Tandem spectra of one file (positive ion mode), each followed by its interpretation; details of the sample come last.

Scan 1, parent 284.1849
(69.070, 3)
(71.049, 4)
(71.086, 3)
(73.029, 29) "C3H5O2+"
(81.070, 5) "C6H9+"
(87.044, 3)
(89.060, 100)
(90.063, 7)
(93.070, 5) "C7H9+"
(95.049, 4)
(95.086, 6) "C7H11+"
(98.060, 4) "C5H8NO+"
(99.044, 5) "C5H7O2+"
(99.080, 3)
(105.034, 8) "C7H5O+"
(107.086, 4)
(109.101, 4) "C8H13+"
(119.085, 3)
(121.101, 3)
(123.080, 5) "C8H11O+"
(125.096, 3)
(127.112, 5) "C8H15O+"
(133.086, 51)
(134.089, 4)
(138.128, 5) "C9H16N+"
(149.097, 4) "C10H13O+"
(151.096, 3)
(155.106, 4) "C9H15O2+"
(163.075, 17)
(177.112, 8)
(195.122, 4)
(239.149, 32)
(249.149, 3)
(252.159, 9) "C14H22NO3+ loss of CH4O"
(265.226, 3)
(267.143, 3)
Call: Tentative composition C15H26NO4+. A better scan would help confirm this. RT 181 s.

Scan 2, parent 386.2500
(55.055, 28) "C4H7+"
(67.054, 25) "C5H7+"
(69.070, 13) "C5H9+"
(79.054, 21) "C6H7+"
(81.070, 23) "C6H9+"
(83.049, 13) "C5H7O+"
(83.086, 24) "C6H11+"
(87.044, 17) "C4H7O2+"
(93.070, 23) "C7H9+"
(95.085, 21) "C7H11+"
(97.101, 65) "C7H13+"
(99.044, 35) "C5H7O2+"
(99.080, 15) "C6H11O+"
(107.086, 45) "C8H11+"
(109.101, 22) "C8H13+"
(111.080, 15) "C7H11O+"
(121.101, 16) "C9H13+"
(123.080, 16) "C8H11O+"
(125.096, 100) "C8H13O+"
(133.101, 13) "C10H13+"
(135.080, 16) "C9H11O+"
(139.075, 13) "C8H11O2+"
(147.117, 12) "C11H15+"
(149.096, 16) "C10H13O+"
(153.091, 14) "C9H13O2+"
(155.107, 13) "C9H15O2+"
(167.107, 18) "C10H15O2+"
(183.102, 25) "C10H15O3+"
(189.112, 34) "C9H17O4+"
(189.128, 19) "C13H17O+"
(209.117, 22) "C12H17O3+"
(223.132, 13) "C13H19O3+"
(293.174, 23) "C17H25O4+ loss of C3H11NO2"
(315.195, 23) "C20H27O3+ loss of H9NO3"
(333.206, 49) "C20H29O4+ loss of 2 H2O + NH3"
(351.217, 98) "C20H31O5+ loss of H2O + NH3"
Call: C20H36NO6+; most likely C20H32O6 as [M+NH4]+. No structure assigned. RT 183 s.

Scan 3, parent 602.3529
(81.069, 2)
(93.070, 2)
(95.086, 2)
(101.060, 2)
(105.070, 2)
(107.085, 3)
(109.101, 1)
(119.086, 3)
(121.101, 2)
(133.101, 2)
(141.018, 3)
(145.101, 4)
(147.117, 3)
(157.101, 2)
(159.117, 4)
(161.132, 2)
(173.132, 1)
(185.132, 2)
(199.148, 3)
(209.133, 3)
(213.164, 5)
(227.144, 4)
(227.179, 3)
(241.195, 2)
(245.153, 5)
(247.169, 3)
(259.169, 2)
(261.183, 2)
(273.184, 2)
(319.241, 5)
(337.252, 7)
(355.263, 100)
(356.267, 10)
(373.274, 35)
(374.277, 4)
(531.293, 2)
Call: Ion formula C30H52NO11+; adduct and structure open. Much of the strong signal is not assigned to this ion. RT 186 s.

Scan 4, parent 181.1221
(55.018, 15) "C3H3O+"
(55.055, 5) "C4H7+"
(56.965, 17)
(59.050, 5) "C3H7O+"
(67.055, 18) "C5H7+"
(69.070, 5) "C5H9+"
(71.049, 5) "C4H7O+"
(79.054, 22) "C6H7+"
(81.070, 15) "C6H9+"
(83.049, 27) "C5H7O+ loss of C6H10O"
(91.054, 9) "C7H7+ loss of C4H10O2"
(93.070, 29) "C7H9+ loss of C4H8O2"
(95.049, 14) "C6H7O+ loss of C5H10O"
(95.086, 6) "C7H11+ loss of C4H6O2"
(97.065, 10) "C6H9O+ loss of C5H8O"
(105.033, 100)
(106.037, 15)
(107.049, 7) "C7H7O+ loss of C4H10O"
(107.085, 15) "C8H11+ loss of C3H6O2"
(111.044, 5) "C6H7O2+ loss of C5H10"
(111.080, 42) "C7H11O+ loss of C4H6O"
(117.070, 5) "C9H9+ loss of C2H8O2"
(119.086, 12) "C9H11+ loss of C2H6O2"
(121.065, 12) "C8H9O+ loss of C3H8O"
(121.101, 26) "C9H13+ loss of C2H4O2"
(123.044, 18) "C7H7O2+ loss of C4H10"
(133.017, 13)
(135.080, 9) "C9H11O+ loss of C2H6O"
(135.117, 18) "C10H15+ loss of CH2O2"
(145.101, 11) "C11H13+ loss of 2 H2O"
(151.028, 8)
(153.127, 11) "C10H17O+ loss of CO"
(163.075, 5)
(163.112, 24) "C11H15O+ loss of H2O"
(173.048, 5)
(181.122, 39) "C11H17O2+ (precursor)"
Call: Ion formula C11H17O2+; adduct and structure open. RT 184 s.

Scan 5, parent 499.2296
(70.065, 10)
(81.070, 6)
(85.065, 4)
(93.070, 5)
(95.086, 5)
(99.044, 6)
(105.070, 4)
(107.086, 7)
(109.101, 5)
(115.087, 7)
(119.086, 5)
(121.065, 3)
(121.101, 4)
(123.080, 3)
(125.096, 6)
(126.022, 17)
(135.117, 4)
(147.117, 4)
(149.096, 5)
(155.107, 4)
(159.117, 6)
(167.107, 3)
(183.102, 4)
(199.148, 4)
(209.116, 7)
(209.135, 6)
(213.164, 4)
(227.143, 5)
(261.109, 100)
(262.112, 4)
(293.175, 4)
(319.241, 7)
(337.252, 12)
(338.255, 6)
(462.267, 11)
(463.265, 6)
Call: Low-mass fragments fit 159.117 C12H15+, 115.087 C5H11N2O+, 107.086 C8H11+, 95.086 C7H11+, 93.070 C7H9+, 81.070 C6H9+, 70.065 C4H8N+. Formula: undetermined. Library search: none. RT 187 s.

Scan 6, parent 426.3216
(55.055, 10) "C4H7+"
(59.050, 100) "C3H7O+"
(70.065, 26)
(71.049, 14) "C4H7O+"
(79.054, 10) "C6H7+"
(81.070, 19) "C6H9+"
(83.049, 21) "C5H7O+"
(85.065, 14) "C5H9O+"
(93.070, 18) "C7H9+"
(95.049, 16) "C6H7O+"
(95.086, 17) "C7H11+"
(97.065, 10) "C6H9O+"
(99.044, 22) "C5H7O2+"
(99.080, 11) "C6H11O+"
(105.070, 17) "C8H9+"
(107.086, 20) "C8H11+"
(109.065, 27) "C7H9O+"
(109.101, 15) "C8H13+"
(111.080, 14) "C7H11O+"
(119.086, 14) "C9H11+"
(121.065, 10) "C8H9O+"
(121.101, 16) "C9H13+"
(123.081, 12) "C8H11O+"
(125.096, 23) "C8H13O+"
(127.075, 11) "C7H11O2+"
(131.085, 10) "C10H11+"
(133.101, 11) "C10H13+"
(135.080, 11) "C9H11O+"
(145.101, 12) "C11H13+"
(149.096, 13) "C10H13O+"
(153.091, 12) "C9H13O2+"
(163.111, 11) "C11H15O+"
(167.107, 9) "C10H15O2+"
(206.117, 13) "C12H16NO2+"
(355.263, 79) "C24H35O2+ loss of H9NO3"
(373.274, 16) "C24H37O3+ loss of 2 H2O + NH3"
Call: Tentative composition C24H44NO5+. RT 180 s.

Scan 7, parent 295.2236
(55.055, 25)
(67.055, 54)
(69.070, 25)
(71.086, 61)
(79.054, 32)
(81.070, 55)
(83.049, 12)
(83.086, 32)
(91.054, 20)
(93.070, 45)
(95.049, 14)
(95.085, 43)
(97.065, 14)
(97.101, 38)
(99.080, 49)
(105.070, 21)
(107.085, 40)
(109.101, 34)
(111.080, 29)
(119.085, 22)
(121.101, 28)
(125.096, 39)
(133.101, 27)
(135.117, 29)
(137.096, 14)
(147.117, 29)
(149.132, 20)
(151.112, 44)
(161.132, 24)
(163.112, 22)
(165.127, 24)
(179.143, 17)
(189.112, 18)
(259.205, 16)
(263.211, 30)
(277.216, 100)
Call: Low-mass fragments fit 97.101 C7H13+, 95.085 C7H11+, 93.070 C7H9+, 91.054 C7H7+, 83.086 C6H11+, 81.070 C6H9+, 79.054 C6H7+, 71.086 C5H11+, 69.070 C5H9+, 67.055 C5H7+, 55.055 C4H7+. Formula: undetermined. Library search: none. RT 183 s.

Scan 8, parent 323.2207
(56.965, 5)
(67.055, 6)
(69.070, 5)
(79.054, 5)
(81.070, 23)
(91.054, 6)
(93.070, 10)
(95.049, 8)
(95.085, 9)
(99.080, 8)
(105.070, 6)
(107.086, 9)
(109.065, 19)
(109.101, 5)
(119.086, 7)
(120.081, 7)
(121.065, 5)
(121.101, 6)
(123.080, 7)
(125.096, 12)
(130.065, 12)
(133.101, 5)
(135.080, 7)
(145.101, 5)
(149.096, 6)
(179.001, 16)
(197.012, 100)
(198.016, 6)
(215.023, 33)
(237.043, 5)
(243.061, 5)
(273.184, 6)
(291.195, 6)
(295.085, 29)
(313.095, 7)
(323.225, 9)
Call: Ion formula C19H31O4+; adduct and structure open. A better scan would help confirm this. Much of the strong signal is not assigned to this ion. RT 182 s.

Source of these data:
Source given for the study: environmental samples
Acquired on: Q Exactive
Preparation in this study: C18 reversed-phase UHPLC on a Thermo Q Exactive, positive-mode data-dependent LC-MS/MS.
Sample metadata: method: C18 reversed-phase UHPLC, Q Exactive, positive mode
Data set: EMP 500 Metabolomics
